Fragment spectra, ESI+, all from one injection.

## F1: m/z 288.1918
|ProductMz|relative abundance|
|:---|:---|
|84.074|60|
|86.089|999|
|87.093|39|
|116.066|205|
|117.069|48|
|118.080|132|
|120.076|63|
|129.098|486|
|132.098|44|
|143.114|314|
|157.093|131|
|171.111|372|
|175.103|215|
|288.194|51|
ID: Composition C13H26N3O4+; not identified further. A better scan would help confirm this. Some main peaks are unassigned, so the spectrum may be mixed. RT 2.0 min.

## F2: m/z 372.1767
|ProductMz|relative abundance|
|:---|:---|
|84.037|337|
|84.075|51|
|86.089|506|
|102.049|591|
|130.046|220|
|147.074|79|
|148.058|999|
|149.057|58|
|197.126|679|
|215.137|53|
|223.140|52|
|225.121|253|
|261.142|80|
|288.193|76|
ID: Tentative composition C16H26N3O7+. Some main peaks are unassigned, so the spectrum may be mixed. RT 2.0 min.

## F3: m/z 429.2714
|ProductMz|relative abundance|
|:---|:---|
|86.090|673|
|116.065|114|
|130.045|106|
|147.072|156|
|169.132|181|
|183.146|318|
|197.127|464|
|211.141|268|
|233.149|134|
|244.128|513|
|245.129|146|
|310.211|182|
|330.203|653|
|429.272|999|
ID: Composition C20H37N4O6+; not identified further. Class: Polypeptides. Estimated probability 0.94. RT 2.1 min.
Peak formulas, by exact mass: 197.127 = C10H17N2O2+; 211.141 = C6H19N4O4+; 233.149 = C10H21N2O4+ (C10H16N2O2 lost); 244.128 = C10H18N3O4+ (C10H19NO2 lost); 310.211 = C16H28N3O3+ (C4H9NO3 lost); 429.272 = precursor

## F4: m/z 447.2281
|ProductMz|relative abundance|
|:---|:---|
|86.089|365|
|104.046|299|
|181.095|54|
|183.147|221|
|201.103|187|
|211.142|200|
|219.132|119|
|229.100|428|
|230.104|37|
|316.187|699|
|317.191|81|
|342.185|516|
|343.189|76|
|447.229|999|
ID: Tentative composition C19H35N4O6S+. Estimated probability 0.59. RT 2.1 min.
Peak formulas, by exact mass: 211.142 = C11H19N2O2+; 219.132 = C9H19N2O4+; 316.187 = C14H26N3O5+ (C5H9NOS lost); 342.185 = C16H28N3O3S+ (C3H7NO3 lost); 447.229 = precursor

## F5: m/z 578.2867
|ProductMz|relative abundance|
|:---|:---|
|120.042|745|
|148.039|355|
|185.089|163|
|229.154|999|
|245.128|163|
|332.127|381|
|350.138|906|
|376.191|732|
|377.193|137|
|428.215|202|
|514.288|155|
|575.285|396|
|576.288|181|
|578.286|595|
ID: Likely formula C24H43N5O9S ([M+H]+, ion C24H44N5O9S+). Estimated probability 0.81. RT 2.1 min.
Possible structures for C24H43N5O9S [M+H]+ (probability): CC(C)CC(NC(=O)C1CCCN1C(=O)C(CCS(C)=O)NC(=O)C(NC(=O)C(N)C(C)O)C(C)O)C(=O)O (in silico) (0.07); CCC(C)C(NC(=O)C1CCCN1C(=O)C(CCS(C)=O)NC(=O)C(NC(=O)C(N)C(C)O)C(C)O)C(=O)O (in silico) (0.03); something else (0.90)
Peak formulas, by exact mass: 148.039 = C8H6NO2+; 185.089 = C6H11N5O2+•; 229.154 = C11H21N2O3+; 245.128 = C14H17N2O2+; 332.127 = C13H22N3O5S+; 350.138 = C13H24N3O6S+; 578.286 = precursor

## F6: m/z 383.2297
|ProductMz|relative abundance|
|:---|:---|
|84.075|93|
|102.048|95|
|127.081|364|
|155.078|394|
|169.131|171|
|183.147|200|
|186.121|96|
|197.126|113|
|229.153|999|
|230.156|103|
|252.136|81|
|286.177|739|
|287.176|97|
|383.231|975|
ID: Likely formula C18H30N4O5 ([M+H]+, ion C18H31N4O5+). A better scan would help confirm this. Estimated probability 0.92. RT 2.1 min.
Possible structures for C18H30N4O5 [M+H]+ (probability): CCC(C)C(NC(=O)C1CCCN1C(=O)CNC(=O)C1CCCN1)C(=O)O (in silico) (0.08); CC(C)CC(NC(=O)C1CCCN1C(=O)CNC(=O)C1CCCN1)C(=O)O (in silico) (0.08); something else (0.84)
Peak formulas, by exact mass: 229.153 = C11H21N2O3+ (C7H10N2O2 lost); 287.176 = C17H23N2O2+ (CH8N2O3 lost); 383.231 = precursor

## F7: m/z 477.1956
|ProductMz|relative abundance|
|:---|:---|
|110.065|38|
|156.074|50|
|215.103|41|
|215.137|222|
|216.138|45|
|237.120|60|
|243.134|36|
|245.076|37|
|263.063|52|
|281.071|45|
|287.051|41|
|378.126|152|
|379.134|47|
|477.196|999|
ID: Likely formula C20H30N4O8 ([M+Na]+, ion C20H30N4NaO8+). Another ion of the same compound would help confirm this. Estimated probability 0.81. RT 2.1 min.
Peak formulas, by exact mass: 156.074 = C4H11N3NaO2+; 477.196 = precursor

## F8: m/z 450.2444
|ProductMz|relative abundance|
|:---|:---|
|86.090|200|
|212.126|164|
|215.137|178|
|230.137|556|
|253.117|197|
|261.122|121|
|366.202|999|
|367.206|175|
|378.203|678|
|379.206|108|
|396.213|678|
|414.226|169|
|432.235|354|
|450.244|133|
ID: Neutral losses: H2O to 432.235, 3 H2O to 396.213. RT 2.2 min.

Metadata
Study organism: Homo sapiens
Mass spectrometer: maXis
Method: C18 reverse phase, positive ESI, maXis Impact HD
Setting: aerobic
Extract: SPE, 100% methanol elution
Medium: tryptic soy broth
Material: culture supernatant
Data set: HMP cultures full set
